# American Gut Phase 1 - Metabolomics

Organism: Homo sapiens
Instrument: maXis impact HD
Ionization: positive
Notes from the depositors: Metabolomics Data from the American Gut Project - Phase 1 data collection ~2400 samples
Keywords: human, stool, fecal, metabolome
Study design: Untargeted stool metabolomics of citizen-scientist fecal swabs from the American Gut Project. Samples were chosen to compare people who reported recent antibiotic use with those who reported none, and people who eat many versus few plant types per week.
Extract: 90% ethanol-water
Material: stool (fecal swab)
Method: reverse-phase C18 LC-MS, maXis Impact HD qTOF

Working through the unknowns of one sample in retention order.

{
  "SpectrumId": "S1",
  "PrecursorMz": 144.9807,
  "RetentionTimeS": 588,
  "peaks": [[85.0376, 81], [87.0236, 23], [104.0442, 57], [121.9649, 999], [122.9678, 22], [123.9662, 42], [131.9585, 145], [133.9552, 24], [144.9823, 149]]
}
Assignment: Reads as inorganic or metal-containing ion. (p = 0.80)

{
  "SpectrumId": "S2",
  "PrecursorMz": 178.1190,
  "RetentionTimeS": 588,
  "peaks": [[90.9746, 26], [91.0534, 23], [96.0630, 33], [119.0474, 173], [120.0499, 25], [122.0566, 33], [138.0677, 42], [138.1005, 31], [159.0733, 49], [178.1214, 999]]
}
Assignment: Tentative composition C9H17NNaO+. This scan alone may not settle the call. (p = 0.80).
Annotated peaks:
  91.0534: C7H7+ loss of C2H10NNaO
  119.0474: C6H8NaO+ loss of C3H9N
  122.0566: C5H9NNaO+ loss of C4H8
  178.1214: C9H17NNaO+ precursor

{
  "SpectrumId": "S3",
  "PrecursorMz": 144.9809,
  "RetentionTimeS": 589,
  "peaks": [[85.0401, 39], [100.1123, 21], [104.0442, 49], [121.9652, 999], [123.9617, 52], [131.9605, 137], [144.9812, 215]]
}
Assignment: Tentative composition C2H7ClO3P+. This scan alone may not settle the call. Much of the strong signal is not assigned to this ion.

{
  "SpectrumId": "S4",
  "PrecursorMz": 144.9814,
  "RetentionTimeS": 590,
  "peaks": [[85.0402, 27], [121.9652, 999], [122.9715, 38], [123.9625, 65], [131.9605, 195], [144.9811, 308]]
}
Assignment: Reads as inorganic or metal-containing ion. (p = 0.80)

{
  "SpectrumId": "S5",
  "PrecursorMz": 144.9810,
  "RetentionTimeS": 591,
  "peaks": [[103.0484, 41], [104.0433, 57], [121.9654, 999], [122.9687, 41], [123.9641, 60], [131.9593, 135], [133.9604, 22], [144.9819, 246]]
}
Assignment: Reads as inorganic or metal-containing ion. (p = 0.80)

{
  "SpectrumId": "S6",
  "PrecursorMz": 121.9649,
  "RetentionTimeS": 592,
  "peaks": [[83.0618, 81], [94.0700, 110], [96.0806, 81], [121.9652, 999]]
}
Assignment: Reads as inorganic or metal-containing ion. This scan alone may not settle the call. (p = 0.66)

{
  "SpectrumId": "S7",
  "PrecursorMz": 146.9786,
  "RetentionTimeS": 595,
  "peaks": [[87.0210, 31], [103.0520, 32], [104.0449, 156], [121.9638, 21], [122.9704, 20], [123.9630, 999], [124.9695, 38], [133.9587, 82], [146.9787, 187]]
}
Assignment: Reads as inorganic or metal-containing ion. (p = 0.80)

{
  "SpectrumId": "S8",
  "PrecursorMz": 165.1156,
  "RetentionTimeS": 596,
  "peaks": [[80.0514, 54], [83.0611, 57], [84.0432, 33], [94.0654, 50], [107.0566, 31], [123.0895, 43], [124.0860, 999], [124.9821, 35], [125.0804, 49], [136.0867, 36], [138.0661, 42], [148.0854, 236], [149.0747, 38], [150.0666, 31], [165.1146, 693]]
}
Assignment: Small ions: 94.0654 C6H8N+, 83.0611 C4H7N2+.

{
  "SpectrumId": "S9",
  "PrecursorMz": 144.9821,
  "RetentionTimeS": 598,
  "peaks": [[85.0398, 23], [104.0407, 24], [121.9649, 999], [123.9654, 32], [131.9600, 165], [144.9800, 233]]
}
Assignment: Reads as inorganic or metal-containing ion. (p = 0.80)

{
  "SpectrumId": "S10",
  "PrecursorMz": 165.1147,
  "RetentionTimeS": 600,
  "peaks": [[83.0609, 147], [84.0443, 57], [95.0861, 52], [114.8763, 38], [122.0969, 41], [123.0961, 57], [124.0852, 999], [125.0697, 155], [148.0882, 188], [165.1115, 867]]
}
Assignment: Losses from the precursor: NH3 to 148.0882. Small ions: 95.0861 C7H11+, 83.0609 C4H7N2+.

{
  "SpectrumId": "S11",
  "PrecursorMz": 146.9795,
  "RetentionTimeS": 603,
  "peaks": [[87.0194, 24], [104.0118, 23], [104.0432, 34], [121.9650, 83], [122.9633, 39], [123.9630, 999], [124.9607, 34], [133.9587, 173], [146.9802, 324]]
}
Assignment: Reads as inorganic or metal-containing ion. (p = 0.80)

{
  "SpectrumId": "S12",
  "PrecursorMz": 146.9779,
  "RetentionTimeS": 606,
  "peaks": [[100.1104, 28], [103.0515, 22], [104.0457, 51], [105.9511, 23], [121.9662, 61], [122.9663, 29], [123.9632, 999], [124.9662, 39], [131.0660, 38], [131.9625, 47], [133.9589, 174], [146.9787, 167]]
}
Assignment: Reads as inorganic or metal-containing ion. (p = 0.80)

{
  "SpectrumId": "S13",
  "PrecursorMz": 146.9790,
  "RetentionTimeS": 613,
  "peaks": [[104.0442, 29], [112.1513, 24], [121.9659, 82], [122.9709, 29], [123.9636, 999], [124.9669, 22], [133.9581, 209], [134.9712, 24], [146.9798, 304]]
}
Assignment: Reads as inorganic or metal-containing ion. (p = 0.80)

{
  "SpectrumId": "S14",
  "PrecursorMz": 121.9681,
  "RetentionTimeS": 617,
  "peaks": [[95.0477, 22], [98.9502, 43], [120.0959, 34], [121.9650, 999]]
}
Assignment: Reads as inorganic or metal-containing ion. This scan alone may not settle the call. (p = 0.51)

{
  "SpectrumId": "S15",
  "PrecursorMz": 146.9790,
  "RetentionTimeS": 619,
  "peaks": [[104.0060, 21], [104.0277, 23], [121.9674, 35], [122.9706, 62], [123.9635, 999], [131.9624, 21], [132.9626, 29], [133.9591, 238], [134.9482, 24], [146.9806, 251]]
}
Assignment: Reads as inorganic or metal-containing ion. (p = 0.80)

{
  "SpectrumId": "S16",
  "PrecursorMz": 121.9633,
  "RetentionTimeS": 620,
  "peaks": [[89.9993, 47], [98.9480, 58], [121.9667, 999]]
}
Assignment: Reads as inorganic or metal-containing ion. This scan alone may not settle the call. (p = 0.63)

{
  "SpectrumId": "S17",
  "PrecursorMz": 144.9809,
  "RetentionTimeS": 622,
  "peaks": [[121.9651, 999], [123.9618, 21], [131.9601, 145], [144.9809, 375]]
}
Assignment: Reads as inorganic or metal-containing ion. (p = 0.80)

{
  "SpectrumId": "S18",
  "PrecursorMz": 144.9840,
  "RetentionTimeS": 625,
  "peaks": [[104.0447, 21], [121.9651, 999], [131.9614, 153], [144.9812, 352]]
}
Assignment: Tentative composition C5H2N2NaS+. This scan alone may not settle the call. Much of the strong signal is not assigned to this ion.

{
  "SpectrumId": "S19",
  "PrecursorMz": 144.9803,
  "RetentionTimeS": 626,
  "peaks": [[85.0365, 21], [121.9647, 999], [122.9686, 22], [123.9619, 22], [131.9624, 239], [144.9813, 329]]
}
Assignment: Reads as inorganic or metal-containing ion. (p = 0.80)

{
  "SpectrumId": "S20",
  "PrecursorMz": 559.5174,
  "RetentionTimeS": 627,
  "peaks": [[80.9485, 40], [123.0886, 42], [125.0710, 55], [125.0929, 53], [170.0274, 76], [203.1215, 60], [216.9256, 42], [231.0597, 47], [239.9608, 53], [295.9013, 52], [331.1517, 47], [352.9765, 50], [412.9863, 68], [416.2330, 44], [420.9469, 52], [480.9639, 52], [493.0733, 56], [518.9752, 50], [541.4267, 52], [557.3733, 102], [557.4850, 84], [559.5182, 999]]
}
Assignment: Tentative composition C34H68N2NaO2+. This ion alone may not settle the call.

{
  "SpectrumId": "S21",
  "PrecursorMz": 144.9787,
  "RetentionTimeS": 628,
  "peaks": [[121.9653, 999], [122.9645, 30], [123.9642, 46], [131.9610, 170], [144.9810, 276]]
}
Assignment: Reads as inorganic or metal-containing ion. (p = 0.80)

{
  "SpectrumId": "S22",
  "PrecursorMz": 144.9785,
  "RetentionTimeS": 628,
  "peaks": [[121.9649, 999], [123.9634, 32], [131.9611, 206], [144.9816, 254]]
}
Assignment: Reads as inorganic or metal-containing ion. This scan alone may not settle the call. (p = 0.72)
